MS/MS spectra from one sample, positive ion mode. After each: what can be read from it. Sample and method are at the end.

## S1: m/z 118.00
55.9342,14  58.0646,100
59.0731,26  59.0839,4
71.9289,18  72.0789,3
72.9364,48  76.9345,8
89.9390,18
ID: Likely inorganic or metal-containing ion. (p = 0.80). Elutes at 253 s.

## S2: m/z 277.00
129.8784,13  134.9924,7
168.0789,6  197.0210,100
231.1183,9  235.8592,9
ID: Likely inorganic or metal-containing ion. A better scan would help confirm this. (p = 0.78). Elutes at 253 s.

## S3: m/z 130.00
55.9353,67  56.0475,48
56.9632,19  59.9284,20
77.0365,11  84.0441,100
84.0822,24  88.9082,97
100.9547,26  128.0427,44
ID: Likely inorganic or metal-containing ion. A better scan would help confirm this. (p = 0.78). Elutes at 253 s.

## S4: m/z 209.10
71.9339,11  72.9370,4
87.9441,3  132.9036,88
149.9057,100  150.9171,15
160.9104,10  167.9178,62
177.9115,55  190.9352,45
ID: Likely inorganic or metal-containing ion. (p = 0.80). Elutes at 253 s.

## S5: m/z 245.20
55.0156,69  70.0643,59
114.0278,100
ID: Likely inorganic or metal-containing ion. A better scan would help confirm this. (p = 0.78) The spectrum may be mixed. Elutes at 253 s.

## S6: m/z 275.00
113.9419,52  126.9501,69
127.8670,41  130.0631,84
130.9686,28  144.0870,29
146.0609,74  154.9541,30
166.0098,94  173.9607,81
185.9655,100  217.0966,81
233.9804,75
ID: Likely inorganic or metal-containing ion. A better scan would help confirm this. (p = 0.78). Elutes at 254 s.

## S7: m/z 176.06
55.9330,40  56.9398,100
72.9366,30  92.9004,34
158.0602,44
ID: Likely inorganic or metal-containing ion. A better scan would help confirm this. (p = 0.78). Elutes at 254 s.

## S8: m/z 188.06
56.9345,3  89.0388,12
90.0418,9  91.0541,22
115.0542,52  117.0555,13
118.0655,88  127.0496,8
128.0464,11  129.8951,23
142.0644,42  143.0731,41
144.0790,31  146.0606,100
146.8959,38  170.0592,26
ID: Likely inorganic or metal-containing ion. A better scan would help confirm this. (p = 0.78). Elutes at 254 s.

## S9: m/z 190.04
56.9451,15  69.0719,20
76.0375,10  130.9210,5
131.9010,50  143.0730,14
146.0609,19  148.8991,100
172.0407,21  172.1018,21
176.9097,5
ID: Likely inorganic or metal-containing ion. A better scan would help confirm this. (p = 0.78) The spectrum may be mixed. Elutes at 254 s.

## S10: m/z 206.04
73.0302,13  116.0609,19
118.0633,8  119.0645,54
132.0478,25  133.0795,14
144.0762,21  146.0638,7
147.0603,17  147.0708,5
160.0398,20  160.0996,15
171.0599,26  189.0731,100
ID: Likely siloxane background ion. A better scan would help confirm this. (p = 0.93). Elutes at 254 s.

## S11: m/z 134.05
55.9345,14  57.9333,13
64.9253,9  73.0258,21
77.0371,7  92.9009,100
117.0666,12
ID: Likely inorganic or metal-containing ion. (p = 0.80). Elutes at 255 s.

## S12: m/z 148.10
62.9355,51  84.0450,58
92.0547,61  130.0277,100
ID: Likely inorganic or metal-containing ion. A better scan would help confirm this. (p = 0.77). Elutes at 255 s.

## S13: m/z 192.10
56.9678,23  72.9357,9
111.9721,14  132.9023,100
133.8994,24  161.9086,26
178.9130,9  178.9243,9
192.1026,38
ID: Likely inorganic or metal-containing ion. A better scan would help confirm this. (p = 0.78). Elutes at 255 s.

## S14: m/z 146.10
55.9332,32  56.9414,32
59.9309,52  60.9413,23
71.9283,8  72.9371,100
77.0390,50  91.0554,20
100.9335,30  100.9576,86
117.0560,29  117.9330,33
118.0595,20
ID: Likely inorganic or metal-containing ion. A better scan would help confirm this. (p = 0.78). Elutes at 255 s.

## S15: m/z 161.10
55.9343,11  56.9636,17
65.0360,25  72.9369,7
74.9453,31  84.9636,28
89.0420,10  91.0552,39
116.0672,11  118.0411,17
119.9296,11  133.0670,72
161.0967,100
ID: Likely inorganic or metal-containing ion. A better scan would help confirm this. (p = 0.78). Elutes at 255 s.

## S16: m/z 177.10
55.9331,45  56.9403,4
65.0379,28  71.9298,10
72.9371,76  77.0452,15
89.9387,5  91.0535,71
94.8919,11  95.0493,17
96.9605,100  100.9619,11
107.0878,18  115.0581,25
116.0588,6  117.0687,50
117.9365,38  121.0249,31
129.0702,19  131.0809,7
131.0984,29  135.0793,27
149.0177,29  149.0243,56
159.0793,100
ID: Low-mass fragments fit 95.0493 C6H7O+. Elutes at 255 s.

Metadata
Source: Mus musculus
Mass spectrometer: ABI Sciex 5600 TripleTOF
Treatment: none (chow diet)
Genotype: Ahr heterozygous (Ahr+/-)
Material: serum
Sample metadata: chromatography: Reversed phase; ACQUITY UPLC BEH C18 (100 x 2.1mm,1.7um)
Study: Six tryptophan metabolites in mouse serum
